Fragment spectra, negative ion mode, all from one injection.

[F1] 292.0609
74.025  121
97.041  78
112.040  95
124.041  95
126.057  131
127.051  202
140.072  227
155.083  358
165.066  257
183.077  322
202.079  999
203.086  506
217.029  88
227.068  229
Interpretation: Fragments with one fitting formula: 165.066 C8H9N2O2-, 155.083 C7H11N2O2-, 140.072 C7H10NO2-, 127.051 C5H7N2O2-, 124.041 C6H6NO2-, 112.040 C5H6NO2-, 97.041 C4H5N2O-, 74.025 C2H4NO2-. Eluted at 4.0 min. Collision energy 30.

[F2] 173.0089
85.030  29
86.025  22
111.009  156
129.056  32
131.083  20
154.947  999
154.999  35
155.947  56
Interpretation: The ion is C6H5O6-. A better scan would help confirm this. Some main peaks are unassigned, so the spectrum may be mixed. The spectrum may be mixed. Eluted at 4.0 min. Collision energy 30.

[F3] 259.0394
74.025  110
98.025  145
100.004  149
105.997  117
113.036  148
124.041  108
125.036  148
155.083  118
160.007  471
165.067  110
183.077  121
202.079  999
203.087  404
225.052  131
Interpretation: Ion formula probably C9H11N2O5S-. This ion alone may not settle the call. (p = 0.76). Eluted at 4.0 min. Collision energy 30.
Peak formulas, by exact mass: 225.052 C9H9N2O5-; 183.077 C8H11N2O3-; 165.067 C8H9N2O2-; 160.007 C5H6NO3S-; 155.083 C7H11N2O2-; 125.036 C5H5N2O2-; 124.041 C6H6NO2-; 113.036 C4H5N2O2-; 105.997 C2H4NO2S-; 100.004 C3H2NO3-; 98.025 C4H4NO2-; 74.025 C2H4NO2-

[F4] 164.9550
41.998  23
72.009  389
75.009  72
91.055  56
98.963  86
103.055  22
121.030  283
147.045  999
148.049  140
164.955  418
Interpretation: No annotation. The spectrum may be mixed. Eluted at 4.0 min. Collision energy 30.

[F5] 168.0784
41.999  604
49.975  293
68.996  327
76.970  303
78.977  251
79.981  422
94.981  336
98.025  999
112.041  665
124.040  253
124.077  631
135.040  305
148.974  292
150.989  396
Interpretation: The ion is C7H10N3O2-. A better scan would help confirm this. Eluted at 4.0 min. Collision energy 30.

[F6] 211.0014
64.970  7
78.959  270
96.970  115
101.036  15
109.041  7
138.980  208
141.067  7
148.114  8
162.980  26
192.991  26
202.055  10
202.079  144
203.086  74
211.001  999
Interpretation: Likely formula C5H9O7P ([M-H]-, ion C5H8O7P-). (p = 0.81). Eluted at 4.0 min. Collision energy 30.
Chance of each structure for C5H9O7P [M-H]-: 26% O=P1(O)OC2OCC(O)C(O)C2O1; 17% O=P1(O)OC2OC(CO)C(O)C2O1; 7% O=P1(O)OCC2OC(O1)C(O)C2O; 50% other
Peak formulas, by exact mass: 211.001 precursor; 192.991 C5H6O6P-; 162.980 C4H4O5P-; 138.980 C2H4O5P-; 96.970 H2O4P-; 78.959 O3P-

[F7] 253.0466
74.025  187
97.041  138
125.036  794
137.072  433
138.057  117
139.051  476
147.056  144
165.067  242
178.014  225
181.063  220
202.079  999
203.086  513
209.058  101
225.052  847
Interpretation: Likely formula C10H10N2O6 ([M-H]-, ion C10H9N2O6-). (p = 0.98). Eluted at 4.0 min. Collision energy 30.
Peak formulas, by exact mass: 225.052 C9H9N2O5-; 181.063 C8H9N2O3-; 165.067 C8H9N2O2-; 147.056 C8H7N2O-; 139.051 C6H7N2O2-; 138.057 C7H8NO2-; 137.072 C7H9N2O-; 125.036 C5H5N2O2-; 97.041 C4H5N2O-; 74.025 C2H4NO2-

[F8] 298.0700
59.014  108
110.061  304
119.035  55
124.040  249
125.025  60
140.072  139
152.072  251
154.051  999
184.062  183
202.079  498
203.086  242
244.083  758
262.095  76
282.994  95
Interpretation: Ion formula probably C10H17ClNO7-. (p = 0.53). Eluted at 4.0 min. Collision energy 30.
Peak formulas, by exact mass: 244.083 C10H14NO6-; 184.062 C8H10NO4-; 154.051 C7H8NO3-; 152.072 C8H10NO2-; 140.072 C7H10NO2-; 125.025 C6H5O3-; 124.040 C6H6NO2-; 119.035 C4H7O4-; 110.061 C6H8NO-; 59.014 C2H3O2-

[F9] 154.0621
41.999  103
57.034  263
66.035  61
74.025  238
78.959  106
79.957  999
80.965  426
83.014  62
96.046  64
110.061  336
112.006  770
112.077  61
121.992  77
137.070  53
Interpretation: The ion is C6H8N3O2-. A better scan would help confirm this. Some main peaks are unassigned, so the spectrum may be mixed. Eluted at 4.0 min. Collision energy 30.

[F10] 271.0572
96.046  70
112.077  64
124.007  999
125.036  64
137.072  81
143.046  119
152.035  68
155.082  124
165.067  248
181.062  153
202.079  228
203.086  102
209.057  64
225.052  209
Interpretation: The ion is C10H11N2O7-. Some main peaks are unassigned, so the spectrum may be mixed. Eluted at 4.0 min. Collision energy 30.

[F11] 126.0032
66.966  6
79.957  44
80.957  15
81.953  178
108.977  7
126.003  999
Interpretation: Likely inorganic or metal-containing ion. (p = 0.80). Eluted at 4.0 min. Collision energy 30.

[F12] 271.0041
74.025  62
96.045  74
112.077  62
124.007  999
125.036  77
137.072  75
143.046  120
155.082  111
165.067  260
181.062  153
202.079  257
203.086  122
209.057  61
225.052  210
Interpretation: The ion is C4H12N2NaO6S2-. This ion alone may not settle the call. Some main peaks are unassigned, so the spectrum may be mixed. The spectrum may be mixed. Eluted at 4.0 min. Collision energy 30.

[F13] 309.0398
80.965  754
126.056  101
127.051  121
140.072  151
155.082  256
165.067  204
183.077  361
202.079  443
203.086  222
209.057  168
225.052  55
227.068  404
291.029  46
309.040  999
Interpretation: Fragments with one fitting formula: 155.082 C7H11N2O2-, 140.072 C7H10NO2-, 127.051 C5H7N2O2-, 126.056 C6H8NO2-. Eluted at 4.0 min. Collision energy 30.

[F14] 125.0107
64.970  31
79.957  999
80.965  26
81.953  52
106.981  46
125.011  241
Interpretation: C2H7NO3S, seen as [M-H]-; assigned to Taurine, NCCS(=O)(=O)O. The selected precursor is its M+1 isotope peak. (p = 0.90). Eluted at 4.1 min. Collision energy 30.

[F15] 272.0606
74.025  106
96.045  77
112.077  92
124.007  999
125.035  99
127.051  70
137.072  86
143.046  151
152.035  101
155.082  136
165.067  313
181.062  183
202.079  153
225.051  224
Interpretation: Likely formula C10H12N2O7 ([M-H]-, ion C10H11N2O7-). The selected precursor is its M+1 isotope peak. (p = 0.83). Eluted at 4.1 min. Collision energy 30.

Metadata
Acquired on: Thermo Orbitrap Exploris 120
Run type: pooled QC
This injection: material: Tumor cells; chromatography: HILIC; ACQUITY UPLC BEH Amide (150 x 2.1 mm, 1.7 μm)
Study: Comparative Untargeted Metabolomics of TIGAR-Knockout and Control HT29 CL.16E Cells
